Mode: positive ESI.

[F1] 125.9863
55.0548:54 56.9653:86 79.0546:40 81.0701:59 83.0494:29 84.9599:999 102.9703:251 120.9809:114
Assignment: Probably not a sample metabolite as such: calcium adduct ion, CaC3H4NO2+. Confidence 0.65. Retention 1.4 min.

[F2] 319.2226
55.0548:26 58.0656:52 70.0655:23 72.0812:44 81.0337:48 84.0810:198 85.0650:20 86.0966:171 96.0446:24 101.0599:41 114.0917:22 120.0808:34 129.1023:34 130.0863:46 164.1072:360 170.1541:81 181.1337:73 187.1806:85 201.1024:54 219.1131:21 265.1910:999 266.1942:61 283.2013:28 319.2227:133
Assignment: Neutral losses: 3 H2O to 265.1910. Candidate ion formulas, none certain: C15H31N2O5+ 0.65. If right, neutral C15H30N2O5, [M+H]+. If C15H31N2O5+: assigned ions: 265.1910 C15H25N2O2+, 187.1806 C10H23N2O+, 170.1541 C10H20NO+, 164.1072 C10H14NO+, 130.0863 C6H12NO2+, 101.0599 C5H9O2+, 86.0966 C5H12N+, 84.0810 C5H10N+, 81.0337 C5H5O+, 72.0812 C4H10N+, 58.0656 C3H8N+. Retention 1.4 min.

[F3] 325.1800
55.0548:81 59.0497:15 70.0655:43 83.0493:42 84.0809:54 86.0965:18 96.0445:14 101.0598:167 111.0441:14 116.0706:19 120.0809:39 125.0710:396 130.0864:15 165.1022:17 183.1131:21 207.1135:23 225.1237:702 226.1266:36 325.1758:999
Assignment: By mass alone: 120.0809 C8H10N+, 84.0809 C5H10N+, 70.0655 C4H8N+, 55.0548 C4H7+. Retention 1.4 min.

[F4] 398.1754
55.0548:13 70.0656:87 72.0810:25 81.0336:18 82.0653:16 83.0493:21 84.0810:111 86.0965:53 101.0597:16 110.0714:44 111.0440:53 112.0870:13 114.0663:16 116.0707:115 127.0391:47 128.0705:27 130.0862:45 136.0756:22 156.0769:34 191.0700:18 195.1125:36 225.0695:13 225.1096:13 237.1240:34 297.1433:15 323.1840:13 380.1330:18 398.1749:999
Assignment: By mass alone: 116.0707 C5H10NO2+, 86.0965 C5H12N+, 84.0810 C5H10N+, 82.0653 C5H8N+, 72.0810 C4H10N+, 70.0656 C4H8N+, 55.0548 C4H7+. Often a marker: 86.0965 (leucine or isoleucine immonium), 84.0810 (lysine or pipecolate immonium), 70.0656 (proline immonium); isomers are possible. Retention 1.5 min.

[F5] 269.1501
55.0548:92[C4H7+] 70.0655:102[C4H8N+] 72.0812:58[C4H10N+] 82.0654:41[C5H8N+] 83.0493:47[C5H7O+] 84.0810:211[C5H10N+] 86.0967:55[C5H12N+] 101.0599:171[C5H9O2+] 109.0761:55[C6H9N2+] 110.0716:42 116.0707:31[C5H10NO2+] 120.0808:33[C8H10N+] 130.0865:54[C6H12NO2+] 134.0964:73[C9H12N+] 148.1123:44[C10H14N+] 151.0756:42[C9H11O2+] 152.0700:37[C8H10NO2+] 168.0481:86 168.0657:44[C8H10NO3+] 168.1017:34[C9H14NO2+] 176.1073:99[C11H14NO+ loss of C2H7NO3] 192.1018:52[C11H14NO2+ loss of C2H7NO2] 204.1019:75[C12H14NO2+ loss of CH7NO2] 205.1351:46[C12H17N2O+ loss of CH2O2 + H2O] 222.1123:51[C12H16NO3+ loss of CH5NO] 241.1547:49[C12H21N2O3+ loss of CO] 251.1396:72[C13H19N2O3+ loss of H2O] 269.1500:999[precursor]
Assignment: Likely formula C13H20N2O4 ([M+H]+, ion C13H21N2O4+). Class: Carboxylic acids and derivatives. A better scan would help confirm this. Confidence 0.74. Retention 1.5 min.

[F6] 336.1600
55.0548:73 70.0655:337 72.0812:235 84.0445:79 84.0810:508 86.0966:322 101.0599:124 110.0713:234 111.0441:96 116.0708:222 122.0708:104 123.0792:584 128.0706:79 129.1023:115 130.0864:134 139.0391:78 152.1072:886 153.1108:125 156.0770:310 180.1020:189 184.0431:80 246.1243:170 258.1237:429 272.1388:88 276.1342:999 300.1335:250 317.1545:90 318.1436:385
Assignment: By mass alone: 122.0708 C6H8N3+, 116.0708 C5H10NO2+, 86.0966 C5H12N+, 84.0810 C5H10N+, 84.0445 C4H6NO+, 72.0812 C4H10N+, 70.0655 C4H8N+, 55.0548 C4H7+. Often a marker: 86.0966 (leucine or isoleucine immonium), 84.0810 (lysine or pipecolate immonium), 70.0655 (proline immonium); isomers are possible. Retention 1.5 min.

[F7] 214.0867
69.0703:83 70.0655:23 84.0810:31 86.0602:48 86.0966:43 87.0442:75[C4H7O2+] 104.0707:41 128.0819:29 130.0652:30 145.1336:22 146.0925:388 154.0653:420[C11H8N+ loss of C2H4O2] 155.0704:32 167.0718:28 168.0810:999[C12H10N+ loss of CH2O2] 168.1035:31 169.0874:94 170.0966:65[C12H12N+ loss of CO2] 172.0758:75[C11H10NO+ loss of C2H2O] 178.0501:40 196.0760:98[C13H10NO+ loss of H2O] 196.0968:25 214.0869:239[precursor]
Assignment: The ion is C13H12NO2+. A better scan would help confirm this. Confidence 0.96. Retention 1.8 min.

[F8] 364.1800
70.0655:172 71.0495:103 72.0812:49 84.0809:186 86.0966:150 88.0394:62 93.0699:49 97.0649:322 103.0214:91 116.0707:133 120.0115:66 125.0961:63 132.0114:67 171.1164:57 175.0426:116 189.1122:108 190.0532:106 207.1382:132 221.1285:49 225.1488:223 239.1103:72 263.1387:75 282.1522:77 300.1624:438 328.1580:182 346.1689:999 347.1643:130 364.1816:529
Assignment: Neutral losses: H2O to 346.1689, 2 H2O to 328.1580. By mass alone: 171.1164 C13H15+, 116.0707 C5H10NO2+, 88.0394 C3H6NO2+, 86.0966 C5H12N+, 84.0809 C5H10N+, 71.0495 C4H7O+, 70.0655 C4H8N+. Often a marker: 84.0809 (lysine or pipecolate immonium), 70.0655 (proline immonium); isomers are possible. Candidate ion formulas, none certain: C16H30NO6S+ 0.37. Retention 1.9 min.

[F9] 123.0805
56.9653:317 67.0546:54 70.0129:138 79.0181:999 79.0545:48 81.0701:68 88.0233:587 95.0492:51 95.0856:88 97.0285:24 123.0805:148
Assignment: Likely formula C8H10O ([M+H]+, ion C8H11O+). Retention 1.9 min.

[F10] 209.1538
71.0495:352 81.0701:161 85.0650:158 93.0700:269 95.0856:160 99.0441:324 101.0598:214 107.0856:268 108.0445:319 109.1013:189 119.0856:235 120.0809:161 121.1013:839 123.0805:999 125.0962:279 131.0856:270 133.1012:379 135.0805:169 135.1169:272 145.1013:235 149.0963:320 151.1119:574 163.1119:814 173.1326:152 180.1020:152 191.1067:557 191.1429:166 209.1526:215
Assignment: Neutral losses: H2O to 191.1429, 2 H2O to 173.1326, C2H6O to 163.1119. Candidate ion formulas, none certain: C13H21O2+ 0.85. If C13H21O2+: fragments: 191.1429 C13H19O+, 173.1326 C13H17+, 163.1119 C11H15O+, 151.1119 C10H15O+, 149.0963 C10H13O+, 145.1013 C11H13+, 135.0805 C9H11O+, 131.0856 C10H11+, 125.0962 C8H13O+, 123.0805 C8H11O+, 119.0856 C9H11+, 109.1013 C8H13+, 107.0856 C8H11+, 101.0598 C5H9O2+, 99.0441 C5H7O2+, 95.0856 C7H11+, 93.0700 C7H9+, 85.0650 C5H9O+, 81.0701 C6H9+, 71.0495 C4H7O+. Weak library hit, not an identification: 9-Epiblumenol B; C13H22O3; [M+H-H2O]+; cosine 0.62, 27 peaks. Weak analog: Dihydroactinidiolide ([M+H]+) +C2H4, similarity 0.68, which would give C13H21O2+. Retention 2.2 min.

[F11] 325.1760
55.0548:22 83.0857:48[C6H11+] 126.0915:107[C7H12NO+] 136.0758:108[C8H10NO+] 164.0708:999[C9H10NO2+] 165.0742:53 182.0814:687[C9H12NO3+] 183.0848:40
Assignment: Ion formula probably C16H25N2O5+. This spectrum alone may not be enough to confirm it. Confidence 0.72. Retention 2.4 min.

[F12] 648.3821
69.0339:78[C4H5O+] 70.0655:26 73.0288:40 73.0651:26 83.0493:35 84.0810:22 87.0442:182[C4H7O2+] 89.0599:999[C4H9O2+] 95.0491:26 99.0442:242[C5H7O2+] 107.0704:32 111.0442:89[C6H7O2+] 125.0598:38 126.0914:30 129.0548:89[C6H9O3+] 131.0705:40 133.0861:606 155.0704:112[C8H11O3+] 164.0708:233[C9H10NO2+] 173.0811:113[C8H13O4+] 177.1124:141[C8H17O4+] 182.0814:434[C9H12NO3+] 183.0848:42 206.1177:24 217.1073:48[C10H17O5+] 261.1330:24 325.1762:24 447.3472:35
Assignment: Ion formula probably C28H58NO15+. Confidence 0.88. Retention 2.4 min.

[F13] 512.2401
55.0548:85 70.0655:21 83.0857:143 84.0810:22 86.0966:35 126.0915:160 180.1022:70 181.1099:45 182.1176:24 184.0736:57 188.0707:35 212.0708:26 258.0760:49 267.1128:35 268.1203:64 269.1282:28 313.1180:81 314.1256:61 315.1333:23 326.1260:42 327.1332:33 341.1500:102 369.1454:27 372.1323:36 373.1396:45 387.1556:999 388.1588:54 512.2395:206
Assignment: By mass alone: 83.0857 C6H11+, 55.0548 C4H7+. Retention 2.4 min.

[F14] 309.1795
55.0548:136[C4H7+] 59.0497:23 83.0857:393[C6H11+] 126.0914:999[C7H12NO+] 127.0948:30 138.0914:39 166.0864:370[C9H12NO2+] 184.0970:52[C9H14NO3+] 227.0591:22 245.0697:75 263.0803:33 291.1698:517[C16H23N2O3+ loss of H2O] 292.1730:34 309.1792:45[precursor]
Assignment: Ion formula probably C16H25N2O4+. A better scan would help confirm this. Confidence 0.52. Retention 2.8 min.

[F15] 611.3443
55.0548:29 70.0655:37 83.0858:53[C6H11+] 89.0598:79 98.0601:60[C5H8NO+] 108.0809:22 124.0758:91[C7H10NO+] 126.0914:57[C7H12NO+] 133.0860:33 142.0864:74[C7H12NO2+] 152.0709:26 166.0865:214[C9H12NO2+] 178.0863:43[C10H12NO2+] 180.1021:180[C10H14NO2+] 285.1591:37 303.1700:27 344.1721:45[C16H26NO7+] 345.1813:999[C19H25N2O4+] 346.1847:64 470.2653:407[C26H36N3O5+] 471.2679:37 486.2600:236[C26H36N3O6+] 487.2644:24 611.3445:445[precursor]
Assignment: Likely formula C33H46N4O7 ([M+H]+, ion C33H47N4O7+). Class: Tetrapyrroles and derivatives. Confidence 0.87. Retention 2.9 min.
Possible structures for C33H46N4O7 [M+H]+ (probability): CCC1C(C=C2NC(Cc3[nH]c(CC4NC(=O)C(C(C)O)=C4C)c(C)c3CCC(=O)O)=C(CCC(=O)O)C2C)NC(=O)C1C: 0.09; CCC1C(CC2=NC(Cc3[nH]c(CC4NC(=O)C(CCO)=C4C)c(C)c3CCC(=O)O)C(CCC(=O)O)=C2C)NC(=O)C1C (in silico): 0.07; CCC1=C(C)C(Cc2[nH]c(Cc3[nH]c(CC4NC(=O)C(C)C4CCO)c(C)c3CCC(=O)O)c(CCC(=O)O)c2C)NC1=O (in silico): 0.04; something else: 0.80

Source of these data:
Mass spectrometer: Q Exactive
This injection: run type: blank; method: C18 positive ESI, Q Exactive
Study: Amerindians UrbanizationGradient
Repository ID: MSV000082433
